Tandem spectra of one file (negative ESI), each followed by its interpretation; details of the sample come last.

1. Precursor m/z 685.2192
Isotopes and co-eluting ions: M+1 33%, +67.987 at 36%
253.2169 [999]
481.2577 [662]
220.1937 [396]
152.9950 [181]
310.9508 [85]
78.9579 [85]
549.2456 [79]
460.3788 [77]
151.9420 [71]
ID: Formula candidates: C31H43O13P2- 0.42. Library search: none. Eluted at 529 s. CE 40.

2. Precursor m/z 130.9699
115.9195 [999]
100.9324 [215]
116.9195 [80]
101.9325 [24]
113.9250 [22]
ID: Reads as inorganic or metal-containing ion. The spectrum may be mixed. Eluted at 528 s. CE 40.

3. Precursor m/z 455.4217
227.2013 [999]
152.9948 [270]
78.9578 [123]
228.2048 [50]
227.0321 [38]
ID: Formula candidates: C27H55N2O3- 0.35. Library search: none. The spectrum may be mixed. Eluted at 529 s. CE 40.

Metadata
Source: Edwardsiella tarda
Acquired on: Agilent 6470A
Sample: time: 5 h; strain: ATCC 15947; medium: M9 minimal medium; treatment: exogenous L-arginine; material: Bacterial cells; chromatography: Normal phase; Agilent ZORBAX Eclipse Plus C18 (100 x 2.1 mm, 3.5 µm)
Data set: Impact of Exogenous Arginine Addition on the Bacterial Metabolome
